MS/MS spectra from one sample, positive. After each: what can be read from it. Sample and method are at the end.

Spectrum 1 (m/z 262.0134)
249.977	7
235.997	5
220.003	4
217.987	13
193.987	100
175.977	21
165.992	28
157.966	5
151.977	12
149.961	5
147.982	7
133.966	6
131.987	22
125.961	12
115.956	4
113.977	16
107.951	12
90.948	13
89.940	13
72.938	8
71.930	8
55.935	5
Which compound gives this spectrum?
Likely inorganic or metal-containing ion. Retention time: 2.1 min.

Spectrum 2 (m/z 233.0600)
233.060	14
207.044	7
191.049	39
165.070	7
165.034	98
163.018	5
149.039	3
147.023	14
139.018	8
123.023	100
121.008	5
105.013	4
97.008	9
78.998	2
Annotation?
Losses from the precursor: C2H2O to 191.049. Formula candidates: C16H9O2+ (79% of fragment height). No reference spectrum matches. Retention time: 2.1 min.

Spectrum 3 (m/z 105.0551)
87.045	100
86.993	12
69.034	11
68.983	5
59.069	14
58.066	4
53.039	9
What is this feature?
Ion C4H9O3+, likely [M+H]+ of C4H8O3; structure open. Retention time: 2.1 min.
Peaks:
69.034: C4H5O+ loss of 2 H2O
87.045: C4H7O2+ loss of H2O
Ranked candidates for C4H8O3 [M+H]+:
0.12 4-Hydroxybutyric acid, O=C(O)CCCO
0.88 other

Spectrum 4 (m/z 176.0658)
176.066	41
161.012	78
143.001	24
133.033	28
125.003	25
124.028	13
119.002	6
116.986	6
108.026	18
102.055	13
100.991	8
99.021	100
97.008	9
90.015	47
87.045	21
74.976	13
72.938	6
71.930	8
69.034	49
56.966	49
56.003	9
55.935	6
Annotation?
Formula: undetermined. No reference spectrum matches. Retention time: 2.1 min.

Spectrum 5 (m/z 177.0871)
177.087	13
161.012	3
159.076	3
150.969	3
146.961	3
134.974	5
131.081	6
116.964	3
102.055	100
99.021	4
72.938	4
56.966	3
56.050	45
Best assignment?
[M+H]+ of C6H12N2O4, probably Ethylenediaminediacetic acid, O=C(O)CNCCNCC(=O)O. Likely class: Carboxylic acids and derivatives. Retention time: 2.1 min.
Peaks:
56.050: C3H6N+ loss of C3H7NO4
102.055: C4H8NO2+ loss of C2H5NO2
131.081: C5H11N2O2+ loss of CH2O2
177.087: C6H13N2O4+ precursor
Ranked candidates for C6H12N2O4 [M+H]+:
0.70 Ethylenediaminediacetic acid, O=C(O)CNCCNCC(=O)O
0.11 2-[2-aminoethyl(carboxymethyl)amino]acetic acid, NCCN(CC(=O)O)CC(=O)O
0.19 other

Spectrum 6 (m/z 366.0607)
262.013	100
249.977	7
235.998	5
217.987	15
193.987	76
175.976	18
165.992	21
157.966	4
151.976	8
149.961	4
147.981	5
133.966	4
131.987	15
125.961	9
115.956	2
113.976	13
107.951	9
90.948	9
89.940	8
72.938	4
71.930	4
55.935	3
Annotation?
Likely inorganic or metal-containing ion. Retention time: 2.1 min.

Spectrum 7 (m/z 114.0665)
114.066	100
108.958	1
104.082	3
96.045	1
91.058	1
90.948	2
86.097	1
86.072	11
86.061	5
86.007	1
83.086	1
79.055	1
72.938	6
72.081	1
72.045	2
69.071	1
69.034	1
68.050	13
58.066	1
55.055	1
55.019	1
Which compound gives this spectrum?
Best ion formula, uncertain: C4H8N3O+. Retention time: 2.1 min.

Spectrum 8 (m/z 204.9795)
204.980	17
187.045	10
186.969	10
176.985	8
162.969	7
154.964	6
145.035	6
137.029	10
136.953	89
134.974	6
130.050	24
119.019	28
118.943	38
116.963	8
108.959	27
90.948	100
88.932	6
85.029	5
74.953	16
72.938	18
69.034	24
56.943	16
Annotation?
Likely inorganic or metal-containing ion. Retention time: 2.1 min.

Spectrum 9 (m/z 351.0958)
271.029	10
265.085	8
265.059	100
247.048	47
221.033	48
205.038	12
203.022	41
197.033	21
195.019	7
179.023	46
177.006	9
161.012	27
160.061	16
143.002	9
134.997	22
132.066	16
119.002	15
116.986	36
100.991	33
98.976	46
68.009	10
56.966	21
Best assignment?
Probably not a sample metabolite as such: calcium adduct ion, CaC13H22NO6Na+. Retention time: 2.1 min.

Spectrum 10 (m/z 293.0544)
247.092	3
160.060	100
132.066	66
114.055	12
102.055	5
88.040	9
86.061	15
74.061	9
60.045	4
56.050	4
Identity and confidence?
Formula: undetermined. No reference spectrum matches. Retention time: 2.1 min.

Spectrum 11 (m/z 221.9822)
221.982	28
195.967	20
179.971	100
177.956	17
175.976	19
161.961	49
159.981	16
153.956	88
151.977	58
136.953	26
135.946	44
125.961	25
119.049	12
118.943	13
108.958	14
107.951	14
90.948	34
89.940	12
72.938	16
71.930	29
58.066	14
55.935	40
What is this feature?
Likely inorganic or metal-containing ion. Retention time: 2.1 min.

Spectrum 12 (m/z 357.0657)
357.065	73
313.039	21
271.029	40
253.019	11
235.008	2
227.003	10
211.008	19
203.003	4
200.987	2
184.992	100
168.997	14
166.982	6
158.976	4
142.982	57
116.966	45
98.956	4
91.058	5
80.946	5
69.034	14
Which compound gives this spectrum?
Losses from the precursor: C6H10O4 to 211.008. Formula: undetermined. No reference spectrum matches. Retention time: 2.1 min.

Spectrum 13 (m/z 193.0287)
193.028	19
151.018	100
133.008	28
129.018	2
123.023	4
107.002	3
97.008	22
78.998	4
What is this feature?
Losses from the precursor: C2H2O to 151.018, C2H4O2 to 133.008. Formula: undetermined. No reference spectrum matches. Retention time: 2.1 min.

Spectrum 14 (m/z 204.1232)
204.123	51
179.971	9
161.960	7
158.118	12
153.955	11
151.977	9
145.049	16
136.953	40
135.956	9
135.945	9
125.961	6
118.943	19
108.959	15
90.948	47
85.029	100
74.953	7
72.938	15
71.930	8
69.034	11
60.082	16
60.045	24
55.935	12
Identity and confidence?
Ion formula C9H18NO4+; adduct and structure open. Likely class: Carboxylic acids and derivatives. This scan alone may not settle the call. Retention time: 2.1 min.
Peaks:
60.045: C2H6NO+ loss of C7H12O3
60.082: C3H10N+ loss of C6H8O4
69.034: C4H5O+ loss of C5H13NO3
85.029: C4H5O2+ loss of C5H13NO2
145.049: C6H9O4+ loss of C3H9N
158.118: C8H16NO2+ loss of CH2O2
204.123: C9H18NO4+ precursor

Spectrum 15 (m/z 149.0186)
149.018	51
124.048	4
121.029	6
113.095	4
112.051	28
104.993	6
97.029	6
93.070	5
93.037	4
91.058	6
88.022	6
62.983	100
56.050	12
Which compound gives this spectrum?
Likely inorganic or metal-containing ion. This scan alone may not settle the call. Retention time: 2.1 min.

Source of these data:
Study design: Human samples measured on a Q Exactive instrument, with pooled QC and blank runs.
Run details: run type: pooled QC; method: Q Exactive
Title: data grenoble-08-06-2020-blabla
Keywords: chu
MassIVE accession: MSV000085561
